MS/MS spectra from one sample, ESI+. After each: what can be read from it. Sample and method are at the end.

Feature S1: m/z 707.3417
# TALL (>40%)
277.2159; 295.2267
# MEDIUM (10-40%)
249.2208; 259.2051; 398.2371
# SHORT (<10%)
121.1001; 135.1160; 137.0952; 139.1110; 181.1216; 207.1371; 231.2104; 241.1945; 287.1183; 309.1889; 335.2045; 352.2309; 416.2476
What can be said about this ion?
Fragments with one fitting formula: 139.1110 C9H15O+, 137.0952 C9H13O+. Eluted at 664 s.

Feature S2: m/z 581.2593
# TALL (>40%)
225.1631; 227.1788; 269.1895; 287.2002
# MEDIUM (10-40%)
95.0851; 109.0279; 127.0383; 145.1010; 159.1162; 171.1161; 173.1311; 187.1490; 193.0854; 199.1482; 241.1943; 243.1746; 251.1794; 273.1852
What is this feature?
Ion C29H41O12+, likely [M+H]+ of C29H40O12; structure open. Eluted at 665 s.
Peak assignments: 95.0851 C7H11+ | 109.0279 C6H5O2+ | 127.0383 C6H7O3+ | 145.1010 C11H13+ | 159.1162 C12H15+ | 171.1161 C13H15+ | 173.1311 C13H17+ | 193.0854 C11H13O3+ | 199.1482 C15H19+ | 225.1631 C17H21+ | 227.1788 C17H23+ | 241.1943 C18H25+ | 251.1794 C19H23+ | 269.1895 C19H25O+ | 287.2002 C19H27O2+

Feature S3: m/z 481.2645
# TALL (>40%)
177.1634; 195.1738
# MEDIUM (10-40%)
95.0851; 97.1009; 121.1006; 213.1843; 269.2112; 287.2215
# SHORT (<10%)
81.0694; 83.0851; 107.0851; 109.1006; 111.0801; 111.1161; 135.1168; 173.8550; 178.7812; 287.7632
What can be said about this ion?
Ion C22H41O11+, likely [M+H]+ of C22H40O11; structure open. Eluted at 667 s.
Peak assignments: 81.0694 C6H9+ | 83.0851 C6H11+ | 95.0851 C7H11+ | 97.1009 C7H13+ | 107.0851 C8H11+ | 109.1006 C8H13+ | 111.0801 C7H11O+ | 111.1161 C8H15+ | 121.1006 C9H13+ | 135.1168 C10H15+ | 177.1634 C13H21+ | 195.1738 C13H23O+ | 213.1843 C13H25O2+ | 287.2215 C16H31O4+ (C6H10O7 lost)

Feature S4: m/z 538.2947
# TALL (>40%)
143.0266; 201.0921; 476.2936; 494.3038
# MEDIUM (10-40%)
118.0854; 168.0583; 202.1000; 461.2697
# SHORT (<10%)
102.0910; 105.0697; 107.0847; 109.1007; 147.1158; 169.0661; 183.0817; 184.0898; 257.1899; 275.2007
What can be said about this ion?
Precursor loses CO2 to 494.3038. Fragments with one fitting formula: 118.0854 C5H12NO2+. Ranked ion formulas (unconfirmed): C27H44N3O6S+ (92% of fragment height). Eluted at 668 s.

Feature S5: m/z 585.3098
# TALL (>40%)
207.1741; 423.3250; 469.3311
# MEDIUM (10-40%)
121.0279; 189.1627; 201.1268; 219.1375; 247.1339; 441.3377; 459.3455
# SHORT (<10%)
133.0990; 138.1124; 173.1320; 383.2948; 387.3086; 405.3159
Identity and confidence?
Ion formula probably C30H49O9S+. Eluted at 670 s.
Peak assignments: 121.0279 C7H5O2+ | 173.1320 C13H17+ | 189.1627 C14H21+ | 201.1268 C14H17O+ | 207.1741 C14H23O+ | 219.1375 C14H19O2+ | 387.3086 C22H43O5+ (C8H6O4S lost) | 405.3159 C26H45OS+ (C4H4O8 lost) | 423.3250 C29H43O2+ (CH6O7S lost) | 459.3455 C29H47O4+ (CH2O5S lost)

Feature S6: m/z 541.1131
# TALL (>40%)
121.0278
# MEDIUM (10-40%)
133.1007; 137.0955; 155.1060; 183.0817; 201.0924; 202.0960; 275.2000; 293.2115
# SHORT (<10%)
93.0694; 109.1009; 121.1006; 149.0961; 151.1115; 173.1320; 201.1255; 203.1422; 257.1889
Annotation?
Ion C30H21O10+, likely [M+H]+ of C30H20O10; structure open. Eluted at 671 s.

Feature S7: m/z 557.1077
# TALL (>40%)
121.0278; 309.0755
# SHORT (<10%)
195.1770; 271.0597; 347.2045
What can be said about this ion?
Ranked ion formulas (unconfirmed): C22H25N2O13S+ (86% of fragment height). The first would be C22H24N2O13S as [M+H]+. Eluted at 671 s.

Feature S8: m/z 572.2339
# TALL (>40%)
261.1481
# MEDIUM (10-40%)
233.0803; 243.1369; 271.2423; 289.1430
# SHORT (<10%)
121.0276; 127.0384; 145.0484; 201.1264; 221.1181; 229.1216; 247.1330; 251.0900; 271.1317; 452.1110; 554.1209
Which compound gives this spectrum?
Ion C26H38NO13+, likely [M+NH4]+ of C26H34O13; structure open. Eluted at 672 s.
Peak assignments: 121.0276 C7H5O2+ | 127.0384 C6H7O3+ | 201.1264 C14H17O+ | 229.1216 C15H17O2+ | 233.0803 C13H13O4+ | 243.1369 C16H19O2+ | 251.0900 C13H15O5+ | 261.1481 C16H21O3+ | 271.1317 C17H19O3+ | 289.1430 C17H21O4+

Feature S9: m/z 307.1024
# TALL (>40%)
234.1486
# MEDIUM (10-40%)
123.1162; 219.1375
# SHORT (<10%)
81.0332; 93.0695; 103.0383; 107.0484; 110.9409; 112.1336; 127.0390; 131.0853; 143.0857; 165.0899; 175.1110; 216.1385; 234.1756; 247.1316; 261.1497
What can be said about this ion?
Ion formula probably C12H19O9+. This spectrum alone may not be enough to confirm it. Much of the strong signal is not assigned to this ion. Eluted at 672 s.

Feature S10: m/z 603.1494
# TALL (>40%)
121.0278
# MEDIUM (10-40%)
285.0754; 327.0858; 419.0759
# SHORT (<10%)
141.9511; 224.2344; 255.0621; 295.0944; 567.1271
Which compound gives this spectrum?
Ion formula probably C32H27O12+. Eluted at 673 s.
Peak assignments: 121.0278 C7H5O2+ | 285.0754 C16H13O5+ | 295.0944 C18H15O4+ | 327.0858 C18H15O6+ | 567.1271 C32H23O10+ (2 H2O lost)
Candidates for C32H26O12 [M+H]+, with the chance of each: Kelletinin I, O=C(OCC(OC(=O)c1ccc(O)cc1)C(COC(=O)c1ccc(O)cc1)OC(=O)c1ccc(O)cc1)c1ccc(O)cc1: 0.41 | something else: 0.59

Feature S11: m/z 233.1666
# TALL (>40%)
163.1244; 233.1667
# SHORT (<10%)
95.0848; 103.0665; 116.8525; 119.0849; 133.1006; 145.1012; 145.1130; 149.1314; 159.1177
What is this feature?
Ion formula probably C12H26O2P+. This scan alone may not settle the call. Eluted at 675 s.

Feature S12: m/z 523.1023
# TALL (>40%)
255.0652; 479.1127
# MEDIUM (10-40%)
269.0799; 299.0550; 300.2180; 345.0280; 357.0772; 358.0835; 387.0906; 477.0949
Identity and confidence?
Ion formula probably C30H19O9+. Eluted at 675 s.

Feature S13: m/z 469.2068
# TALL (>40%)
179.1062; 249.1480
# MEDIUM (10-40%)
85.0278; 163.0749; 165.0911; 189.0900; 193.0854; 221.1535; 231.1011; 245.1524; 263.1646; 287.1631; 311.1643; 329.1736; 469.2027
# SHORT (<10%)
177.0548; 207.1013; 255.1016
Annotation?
Fragments with one fitting formula: 85.0278 C4H5O2+. Eluted at 676 s.

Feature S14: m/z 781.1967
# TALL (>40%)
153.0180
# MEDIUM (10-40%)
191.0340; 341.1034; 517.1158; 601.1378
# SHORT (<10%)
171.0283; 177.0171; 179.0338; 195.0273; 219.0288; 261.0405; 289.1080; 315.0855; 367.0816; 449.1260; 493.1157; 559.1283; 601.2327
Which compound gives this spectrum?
Ion formula probably C38H37O18+. Eluted at 677 s.
Peak assignments: 153.0180 C7H5O4+ | 179.0338 C9H7O4+ | 191.0340 C10H7O4+ | 517.1158 C21H25O15+ | 601.1378 C25H29O17+ (C13H8O lost)

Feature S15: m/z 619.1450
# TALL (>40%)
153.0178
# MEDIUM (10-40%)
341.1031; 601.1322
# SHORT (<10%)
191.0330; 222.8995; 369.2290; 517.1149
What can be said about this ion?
Ion C32H27O13+, likely [M+H]+ of C32H26O13; structure open. Eluted at 678 s.
Peak assignments: 153.0178 C7H5O4+ | 191.0330 C10H7O4+ | 601.1322 C32H25O12+ (H2O lost)

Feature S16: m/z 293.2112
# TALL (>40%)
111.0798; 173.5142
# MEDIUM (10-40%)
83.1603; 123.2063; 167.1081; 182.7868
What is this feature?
Ion formula probably C18H29O3+. Eluted at 679 s.
Peak assignments: 111.0798 C7H11O+ (C11H18O2 lost)

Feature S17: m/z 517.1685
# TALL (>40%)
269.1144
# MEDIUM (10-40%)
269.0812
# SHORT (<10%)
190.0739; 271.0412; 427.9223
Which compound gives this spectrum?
Ion formula probably C24H30NaO11+. Eluted at 679 s.
Peak assignments: 269.1144 C15H18NaO3+

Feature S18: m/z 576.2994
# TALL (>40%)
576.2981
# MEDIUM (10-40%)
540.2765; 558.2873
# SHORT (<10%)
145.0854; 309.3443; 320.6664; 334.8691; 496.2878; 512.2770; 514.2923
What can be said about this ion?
Precursor loses H2O to 558.2873, 2 H2O to 540.2765. Fragments with one fitting formula: 145.0854 C7H13O3+. Ranked ion formulas (unconfirmed): C26H51NNaO7S2+ (76% of fragment height). Eluted at 680 s.

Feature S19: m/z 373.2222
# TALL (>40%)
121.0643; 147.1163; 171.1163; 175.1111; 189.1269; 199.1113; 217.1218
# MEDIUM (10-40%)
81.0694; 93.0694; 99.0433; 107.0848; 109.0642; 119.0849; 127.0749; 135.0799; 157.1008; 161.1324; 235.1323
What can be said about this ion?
Fragments with one fitting formula: 171.1163 C13H15+, 157.1008 C12H13+, 147.1163 C11H15+, 135.0799 C9H11O+, 127.0749 C7H11O2+, 121.0643 C8H9O+, 119.0849 C9H11+, 109.0642 C7H9O+, 107.0848 C8H11+, 99.0433 C5H7O2+, 93.0694 C7H9+, 81.0694 C6H9+. Eluted at 680 s.

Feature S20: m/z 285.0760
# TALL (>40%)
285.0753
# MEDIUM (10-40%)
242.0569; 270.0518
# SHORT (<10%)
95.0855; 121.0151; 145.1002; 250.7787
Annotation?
[M+H]+ of C16H12O5; a weak lead is Acacetin, COc1ccc(-c2cc(=O)c3c(O)cc(O)cc3o2)cc1 or something close to it. Eluted at 681 s.
Peak assignments: 242.0569 C14H10O4+• | 270.0518 C15H10O5+• | 285.0753 precursor
Candidates for C16H12O5 [M+H]+, with the chance of each: Acacetin, COc1ccc(-c2cc(=O)c3c(O)cc(O)cc3o2)cc1: 0.21 | Genkwanin, COc1cc(O)c2c(=O)cc(-c3ccc(O)cc3)oc2c1: 0.08 | something else: 0.71

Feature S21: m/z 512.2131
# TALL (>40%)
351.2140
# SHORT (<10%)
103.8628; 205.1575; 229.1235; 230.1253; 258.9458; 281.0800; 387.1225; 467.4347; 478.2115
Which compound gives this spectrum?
Ion formula C24H34NO11+; adduct and structure open. This scan alone may not settle the call. Eluted at 681 s.

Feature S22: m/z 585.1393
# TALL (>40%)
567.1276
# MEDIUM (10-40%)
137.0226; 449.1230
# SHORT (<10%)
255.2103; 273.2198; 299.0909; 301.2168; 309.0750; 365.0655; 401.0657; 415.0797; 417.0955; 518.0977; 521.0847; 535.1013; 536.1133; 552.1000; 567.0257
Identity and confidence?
Ion formula probably C32H25O11+. Eluted at 682 s.
Peak assignments: 137.0226 C7H5O3+ | 299.0909 C17H15O5+ | 417.0955 C24H17O7+ (C8H8O4 lost) | 535.1013 C31H19O9+ (CH6O2 lost) | 567.1276 C32H23O10+ (H2O lost)

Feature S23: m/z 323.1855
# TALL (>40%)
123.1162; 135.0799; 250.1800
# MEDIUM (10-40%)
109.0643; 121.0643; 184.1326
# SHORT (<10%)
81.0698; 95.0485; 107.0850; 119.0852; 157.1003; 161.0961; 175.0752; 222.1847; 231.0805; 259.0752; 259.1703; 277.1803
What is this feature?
Ion formula probably C18H27O5+. Another ion of the same compound would help confirm this. Eluted at 683 s.
Peak assignments: 81.0698 C6H9+ | 95.0485 C6H7O+ | 107.0850 C8H11+ | 109.0643 C7H9O+ | 119.0852 C9H11+ | 121.0643 C8H9O+ | 123.1162 C9H15+ | 135.0799 C9H11O+ (C9H16O4 lost) | 157.1003 C12H13+ (C6H14O5 lost) | 161.0961 C11H13O+ (C7H14O4 lost) | 175.0752 C11H11O2+ (C7H16O3 lost)

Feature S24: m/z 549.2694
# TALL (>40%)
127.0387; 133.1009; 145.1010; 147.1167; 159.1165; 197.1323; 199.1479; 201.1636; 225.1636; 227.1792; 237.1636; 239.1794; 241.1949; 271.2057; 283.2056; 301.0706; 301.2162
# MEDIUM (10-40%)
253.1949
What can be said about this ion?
Ion formula C29H41O10+; adduct and structure open. Eluted at 684 s.
Peak assignments: 127.0387 C6H7O3+ | 133.1009 C10H13+ | 145.1010 C11H13+ | 147.1167 C11H15+ | 159.1165 C12H15+ | 197.1323 C15H17+ | 199.1479 C15H19+ | 201.1636 C15H21+ | 225.1636 C17H21+ | 227.1792 C17H23+ | 237.1636 C18H21+ | 239.1794 C18H23+ | 241.1949 C18H25+ | 253.1949 C19H25+

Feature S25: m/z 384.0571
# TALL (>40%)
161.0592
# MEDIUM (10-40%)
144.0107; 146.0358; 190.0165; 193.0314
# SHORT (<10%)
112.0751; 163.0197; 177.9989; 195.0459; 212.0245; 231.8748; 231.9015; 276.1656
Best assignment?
Ion formula probably C16H18NO6S2+. Eluted at 685 s.
Peak assignments: 112.0751 C6H10NO+ | 144.0107 C5H6NO2S+ | 146.0358 C9H6O2+• | 161.0592 C10H9O2+ | 163.0197 C9H7OS+ | 177.9989 C5H8NO2S2+ | 190.0165 C6H8NO4S+ (C10H10O2S lost) | 193.0314 C10H9O2S+ (C6H9NO4S lost) | 195.0459 C10H11O2S+ (C6H7NO4S lost)

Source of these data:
Mass spectrometer: Orbitrap Fusion
Method: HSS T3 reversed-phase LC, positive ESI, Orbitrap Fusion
Run type: pooled QC
Dataset: Sorghum Root Metabolomics
